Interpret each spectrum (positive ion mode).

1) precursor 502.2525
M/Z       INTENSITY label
70.0658   100       C4H8N+
72.0815   19        C4H10N+
74.0607   6         C3H8NO+
84.0450   10        C4H6NO+
84.0814   16        C5H10N+
86.0970   52        C5H12N+
101.0714  4
110.0716  5         C5H8N3+
112.0872  4         C5H10N3+
115.0869  4
116.0709  5         C5H10NO2+
129.1024  14        C6H13N2O+
130.0865  7         C6H12NO2+
147.1128  8         C6H15N2O2+
155.0815  5         C7H11N2O2+
169.1335  9         C9H17N2O+
173.0921  26        C7H13N2O3+
175.1190  6         C6H15N4O2+
185.0916  4
187.1079  11        C8H15N2O3+
187.1440  5         C9H19N2O2+
197.1285  8         C10H17N2O2+
215.1390  24        C10H19N2O3+
217.1180  7         C9H17N2O4+
229.1182  4         C10H17N2O4+
260.1967  4         C12H26N3O3+
274.1398  5         C11H20N3O5+
302.1703  5
Result: Ion formula probably C21H36N5O9+. This scan alone may not settle the call. tR 7.4 min.

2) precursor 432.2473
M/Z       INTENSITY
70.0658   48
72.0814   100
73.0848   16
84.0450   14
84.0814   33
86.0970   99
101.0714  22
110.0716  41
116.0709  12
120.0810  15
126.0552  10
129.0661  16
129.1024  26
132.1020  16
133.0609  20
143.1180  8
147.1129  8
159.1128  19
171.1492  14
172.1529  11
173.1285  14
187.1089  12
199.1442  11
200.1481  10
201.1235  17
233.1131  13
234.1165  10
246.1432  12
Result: By mass alone: 173.1285 C8H17N2O2+, 171.1492 C9H19N2O+, 159.1128 C7H15N2O2+, 147.1129 C6H15N2O2+, 143.1180 C7H15N2O+, 132.1020 C6H14NO2+, 129.1024 C6H13N2O+, 129.0661 C5H9N2O2+, 126.0552 C6H8NO2+, 120.0810 C8H10N+, 116.0709 C5H10NO2+, 110.0716 C5H8N3+, 101.0714 C4H9N2O+, 86.0970 C5H12N+, 84.0814 C5H10N+, 84.0450 C4H6NO+, 72.0814 C4H10N+. Commonly read as 120.0810 (phenylalanine immonium), 110.0716 (histidine immonium), 86.0970 (leucine or isoleucine immonium), though other structures fit. tR 7.5 min.

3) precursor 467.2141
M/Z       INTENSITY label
70.0658   73        C4H8N+
72.0815   56        C4H10N+
74.0607   16        C3H8NO+
84.0450   15        C4H6NO+
84.0814   20        C5H10N+
86.0970   29        C5H12N+
102.0554  11        C4H8NO2+
110.0716  31        C5H8N3+
116.0709  10        C5H10NO2+
119.0495  6         C8H7O+
120.0810  82        C8H10N+
129.1024  14        C6H13N2O+
130.0501  7         C5H8NO3+
136.0758  100       C8H10NO+
141.1021  5         C7H13N2O+
148.0604  10        C5H10NO4+
156.0768  10        C6H10N3O2+
173.0923  8         C7H13N2O3+
173.1286  10        C8H17N2O2+
191.1028  12        C7H15N2O4+
193.0969  10        C10H13N2O2+
201.1233  6         C9H17N2O3+
221.0910  5
235.1178  6         C10H19O6+
249.1234  13        C13H17N2O3+
277.1185  10        C14H17N2O4+
297.1083  6         C13H17N2O6+
311.1234  9         C14H19N2O6+
Result: Ion formula probably C21H31N4O8+. The call may need more than this one scan. tR 7.5 min.
Possible structures for C21H30N4O8 [M+H]+ (probability): CC(C)C(NC(=O)C(CC(=O)O)NC(=O)C(N)Cc1ccccc1)C(=O)NC(CO)C(=O)O (in silico): 9% | CC(C)C(NC(=O)C(Cc1ccccc1)NC(=O)C(N)CC(=O)O)C(=O)NC(CO)C(=O)O (in silico): 3% | something else: 88%

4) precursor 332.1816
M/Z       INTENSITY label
70.0658   60        C4H8N+
72.0815   100       C4H10N+
73.0848   26
84.0450   13        C4H6NO+
84.0814   39        C5H10N+
86.0970   70        C5H12N+
87.1003   10
88.0399   7         C3H6NO2+
110.0716  24        C5H8N3+
116.0709  12        C5H10NO2+
118.0865  9         C5H12NO2+
120.0810  38        C8H10N+
129.1024  21        C6H13N2O+
130.0865  9         C6H12NO2+
132.0809  9         C9H10N+
136.0758  20        C8H10NO+
159.0916  22        C10H11N2+
169.0972  8         C8H13N2O2+
170.0602  10        C11H8NO+
170.1008  9
175.1191  10
187.0869  10        C11H11N2O+
187.1077  15        C8H15N2O3+
188.1114  17
215.1028  11        C9H15N2O4+
216.1060  21
233.1132  8         C9H17N2O5+
234.1166  13
Result: Tentatively Val-Asp-Val, CC(C)C(N)C(=O)NC(CC(=O)O)C(=O)NC(C(=O)O)C(C)C or a related isomer (C14H25N3O6, [M+H]+). This scan alone may not settle the call. tR 7.5 min.
Possible structures for C14H25N3O6 [M+H]+ (probability): Val-Asp-Val, CC(C)C(N)C(=O)NC(CC(=O)O)C(=O)NC(C(=O)O)C(C)C: 55% | something else: 45%

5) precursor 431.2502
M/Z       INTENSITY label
70.0658   71        C4H8N+
71.0691   8
72.0814   66        C4H10N+
74.0607   8         C3H8NO+
84.0450   14        C4H6NO+
84.0813   32        C5H10N+
86.0970   100       C5H12N+
101.0714  12        C4H9N2O+
110.0716  25        C5H8N3+
116.0708  10        C5H10NO2+
120.0809  7         C8H10N+
126.0551  18        C6H8NO2+
127.0866  8         C6H11N2O+
129.1024  26        C6H13N2O+
130.0864  10        C6H12NO2+
133.0609  11        C4H9N2O3+
136.0758  8         C8H10NO+
141.1022  11        C7H13N2O+
143.1178  8         C7H15N2O+
147.1128  9         C6H15N2O2+
159.1126  9         C7H15N2O2+
173.1285  11        C8H17N2O2+
186.1236  9         C8H16N3O2+
187.1077  8         C8H15N2O3+
201.1233  15        C9H17N2O3+
204.1341  7         C8H18N3O3+
217.1183  10        C9H17N2O4+
246.1436  9
Result: Tentatively CCC(C)C(N)C(=O)NC(C)C(=O)NC(C(=O)NC(CCC(=O)O)C(=O)O)C(C)C or a related isomer (C19H34N4O7, [M+H]+). tR 7.5 min.

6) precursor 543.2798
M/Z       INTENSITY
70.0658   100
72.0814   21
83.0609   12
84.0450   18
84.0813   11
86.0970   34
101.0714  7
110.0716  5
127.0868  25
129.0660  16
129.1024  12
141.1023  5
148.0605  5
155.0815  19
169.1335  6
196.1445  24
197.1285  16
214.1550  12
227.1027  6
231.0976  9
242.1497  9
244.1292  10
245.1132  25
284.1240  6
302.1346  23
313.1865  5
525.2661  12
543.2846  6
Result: By mass alone: 169.1335 C9H17N2O+, 155.0815 C7H11N2O2+, 129.1024 C6H13N2O+, 129.0660 C5H9N2O2+, 127.0868 C6H11N2O+, 101.0714 C4H9N2O+, 86.0970 C5H12N+, 84.0813 C5H10N+, 84.0450 C4H6NO+, 83.0609 C4H7N2+, 72.0814 C4H10N+. Commonly read as 86.0970 (leucine or isoleucine immonium), 84.0450 (glutamate or glutamine fragment), though other structures fit. tR 7.5 min.

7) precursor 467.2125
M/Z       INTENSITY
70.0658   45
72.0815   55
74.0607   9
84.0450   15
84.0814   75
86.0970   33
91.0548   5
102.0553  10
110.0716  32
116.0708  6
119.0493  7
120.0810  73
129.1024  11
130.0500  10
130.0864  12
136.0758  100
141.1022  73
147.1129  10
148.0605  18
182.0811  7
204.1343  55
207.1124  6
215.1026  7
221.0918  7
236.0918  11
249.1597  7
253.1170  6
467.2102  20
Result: By mass alone: 147.1129 C6H15N2O2+, 141.1022 C7H13N2O+, 136.0758 C8H10NO+, 130.0864 C6H12NO2+, 130.0500 C5H8NO3+, 129.1024 C6H13N2O+, 120.0810 C8H10N+, 116.0708 C5H10NO2+, 110.0716 C5H8N3+, 102.0553 C4H8NO2+, 91.0548 C7H7+, 86.0970 C5H12N+, 84.0814 C5H10N+, 84.0450 C4H6NO+, 74.0607 C3H8NO+, 72.0815 C4H10N+. Commonly read as 136.0758 (tyrosine immonium), 120.0810 (phenylalanine immonium), 110.0716 (histidine immonium), though other structures fit. Formula candidates: C21H31N4O8+, score 0.10. tR 7.5 min.

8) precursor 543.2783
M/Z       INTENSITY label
70.0658   100       C4H8N+
72.0815   19        C4H10N+
84.0450   7         C4H6NO+
84.0814   23        C5H10N+
86.0970   35        C5H12N+
101.0714  5         C4H9N2O+
110.0717  6         C5H8N3+
115.0870  3
116.0708  4
127.0867  4
129.1025  42        C6H13N2O+
130.0501  6         C5H8NO3+
136.0759  4
141.1023  12        C7H13N2O+
143.1180  4         C7H15N2O+
147.0765  11        C5H11N2O3+
155.0815  6         C7H11N2O2+
157.1337  4
169.0972  12        C8H13N2O2+
169.1336  12        C9H17N2O+
183.1494  4         C10H19N2O+
187.1080  8         C8H15N2O3+
197.1287  6         C10H17N2O2+
201.1236  4         C9H17N2O3+
244.1295  11        C10H18N3O4+
245.1129  8         C10H17N2O5+
315.1664  9
329.1819  7
Result: Ion C23H39N6O9+, likely [M+H]+ of C23H38N6O9; structure open. This scan alone may not settle the call. tR 7.6 min.

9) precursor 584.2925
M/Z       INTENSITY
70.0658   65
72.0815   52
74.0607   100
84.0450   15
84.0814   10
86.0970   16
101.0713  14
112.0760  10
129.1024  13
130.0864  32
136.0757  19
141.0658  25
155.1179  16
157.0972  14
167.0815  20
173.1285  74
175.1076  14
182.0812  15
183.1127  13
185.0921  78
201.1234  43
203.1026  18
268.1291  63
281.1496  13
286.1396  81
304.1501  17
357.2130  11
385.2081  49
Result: By mass alone: 173.1285 C8H17N2O2+, 167.0815 C8H11N2O2+, 157.0972 C7H13N2O2+, 155.1179 C8H15N2O+, 141.0658 C6H9N2O2+, 136.0757 C8H10NO+, 130.0864 C6H12NO2+, 129.1024 C6H13N2O+, 112.0760 C6H10NO+, 101.0713 C4H9N2O+, 86.0970 C5H12N+, 84.0814 C5H10N+, 84.0450 C4H6NO+, 74.0607 C3H8NO+, 72.0815 C4H10N+. Commonly read as 136.0757 (tyrosine immonium), 86.0970 (leucine or isoleucine immonium), 84.0450 (glutamate or glutamine fragment), though other structures fit. Formula candidates: C26H42N5O10+, score 0.17. tR 7.7 min.

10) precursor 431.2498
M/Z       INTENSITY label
70.0658   67        C4H8N+
72.0815   90        C4H10N+
73.0848   16
74.0607   7         C3H8NO+
84.0450   12        C4H6NO+
84.0814   28        C5H10N+
86.0970   100       C5H12N+
87.1003   20
102.0553  9         C4H8NO2+
110.0716  29        C5H8N3+
116.0709  16        C5H10NO2+
120.0810  11        C8H10N+
127.0869  6         C6H11N2O+
129.1024  34        C6H13N2O+
130.0501  6         C5H8NO3+
136.0758  11        C8H10NO+
159.0925  7         C10H11N2+
171.1492  8         C9H19N2O+
172.1528  7
175.1193  6         C6H15N4O2+
199.1442  7         C10H19N2O2+
200.1479  5
201.1235  13        C9H17N2O3+
202.0825  10        C7H12N3O4+
204.0978  5         C7H14N3O4+
215.1390  6         C10H19N2O3+
229.1179  5         C10H17N2O4+
244.1373  7
Result: Tentatively CCC(C)C(N)C(=O)NC(C)C(=O)NC(C(=O)NC(CCC(=O)O)C(=O)O)C(C)C or a related isomer (C19H34N4O7, [M+H]+). tR 7.7 min.

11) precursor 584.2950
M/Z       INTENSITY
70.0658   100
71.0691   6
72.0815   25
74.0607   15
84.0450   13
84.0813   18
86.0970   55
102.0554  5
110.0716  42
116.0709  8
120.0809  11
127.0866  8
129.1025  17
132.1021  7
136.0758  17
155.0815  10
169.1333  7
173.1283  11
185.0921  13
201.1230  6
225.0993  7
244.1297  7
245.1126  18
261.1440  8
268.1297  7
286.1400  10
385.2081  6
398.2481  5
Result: By mass alone: 155.0815 C7H11N2O2+, 136.0758 C8H10NO+, 132.1021 C6H14NO2+, 129.1025 C6H13N2O+, 127.0866 C6H11N2O+, 120.0809 C8H10N+, 116.0709 C5H10NO2+, 110.0716 C5H8N3+, 102.0554 C4H8NO2+, 86.0970 C5H12N+, 84.0813 C5H10N+, 84.0450 C4H6NO+, 74.0607 C3H8NO+, 72.0815 C4H10N+, 70.0658 C4H8N+. Commonly read as 136.0758 (tyrosine immonium), 110.0716 (histidine immonium), 86.0970 (leucine or isoleucine immonium), though other structures fit. tR 7.7 min.

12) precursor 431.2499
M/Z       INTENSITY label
70.0658   45        C4H8N+
72.0814   37        C4H10N+
73.0847   5
84.0450   7         C4H6NO+
84.0813   13        C5H10N+
86.0969   100       C5H12N+
87.0558   9         C3H7N2O+
87.1002   12
102.0554  8         C4H8NO2+
110.0716  12        C5H8N3+
113.1076  17        C6H13N2+
116.0708  5         C5H10NO2+
120.0810  31        C8H10N+
129.1024  13        C6H13N2O+
130.0652  8         C9H8N+
132.0808  14        C9H10N+
132.1018  5         C6H14NO2+
133.0608  16        C4H9N2O3+
141.1022  61        C7H13N2O+
159.0916  46        C10H11N2+
170.0600  15        C11H8NO+
173.0922  4         C7H13N2O3+
187.0869  14        C11H11N2O+
201.1233  5         C9H17N2O3+
272.1756  22        C16H22N3O+
300.1708  21        C17H22N3O2+
302.1134  9
319.1398  6
Result: Tentatively CCC(C)C(N)C(=O)NC(C)C(=O)NC(C(=O)NC(CCC(=O)O)C(=O)O)C(C)C or a related isomer (C19H34N4O7, [M+H]+). This scan alone may not settle the call. tR 7.8 min.

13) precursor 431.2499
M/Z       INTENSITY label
70.0658   35        C4H8N+
72.0815   33        C4H10N+
73.0848   5
84.0450   8         C4H6NO+
84.0813   11        C5H10N+
86.0970   100       C5H12N+
87.1003   24
102.0554  8         C4H8NO2+
110.0716  9         C5H8N3+
116.0709  7         C5H10NO2+
120.0810  11        C8H10N+
129.1024  8         C6H13N2O+
130.0651  5         C9H8N+
136.0758  8         C8H10NO+
141.1022  10        C7H13N2O+
157.1336  8         C8H17N2O+
158.1178  5         C8H16NO2+
158.1371  5
159.0916  14        C10H11N2+
170.0600  6         C11H8NO+
173.0922  6         C7H13N2O3+
186.1243  6         C8H16N3O2+
187.0864  6         C11H11N2O+
201.0870  7         C8H13N2O4+
202.0905  5
248.1322  5
255.1494  5         C16H19N2O+
272.1758  12        C16H22N3O+
Result: Tentatively CCC(C)C(N)C(=O)NC(C)C(=O)NC(C(=O)NC(CCC(=O)O)C(=O)O)C(C)C or a related isomer (C19H34N4O7, [M+H]+). tR 7.8 min.

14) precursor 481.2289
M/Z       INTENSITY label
70.0658   70        C4H8N+
72.0814   100       C4H10N+
73.0848   19
74.0606   6         C3H8NO+
84.0450   9         C4H6NO+
84.0813   8         C5H10N+
86.0970   52        C5H12N+
87.1002   6
102.0554  7         C4H8NO2+
110.0716  17        C5H8N3+
116.0709  6         C5H10NO2+
120.0810  74        C8H10N+
121.0844  30
136.0758  17        C8H10NO+
137.0793  6
141.1022  6         C7H13N2O+
169.0971  6         C8H13N2O2+
169.1334  6         C9H17N2O+
187.1076  7         C8H15N2O3+
213.1233  6         C10H17N2O3+
217.0971  8         C12H13N2O2+
218.1007  9
219.1339  11        C9H19N2O4+
220.1371  8
235.1070  9
236.1108  9
263.1025  15        C13H15N2O4+
264.1059  22
Result: Ion formula probably C22H33N4O8+. The call may need more than this one scan. tR 7.8 min.

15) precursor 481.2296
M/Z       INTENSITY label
70.0658   97        C4H8N+
72.0815   51        C4H10N+
74.0607   9         C3H8NO+
84.0450   14        C4H6NO+
84.0813   18        C5H10N+
86.0970   100       C5H12N+
87.1002   17
102.0554  6         C4H8NO2+
110.0716  25        C5H8N3+
116.0709  11        C5H10NO2+
120.0810  27        C8H10N+
121.0844  6
127.0869  6         C6H11N2O+
129.1024  10        C6H13N2O+
130.0501  6         C5H8NO3+
136.0757  26        C8H10NO+
137.0798  6
155.0816  6         C7H11N2O2+
156.0764  6         C6H10N3O2+
159.1128  16        C7H15N2O2+
160.1165  7
166.0862  6         C9H12NO2+
169.1335  7         C9H17N2O+
187.1078  12        C8H15N2O3+
213.1232  8         C10H17N2O3+
215.1391  7         C10H19N2O3+
296.1683  8
312.1916  7         C15H26N3O4+
Result: Ion formula probably C22H33N4O8+. The call may need more than this one scan. tR 7.9 min.

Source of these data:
Source: Streptomyces clavuligerus
This injection: strain: ATCC 27064
Title: Streptomyces clavuligerus Lab
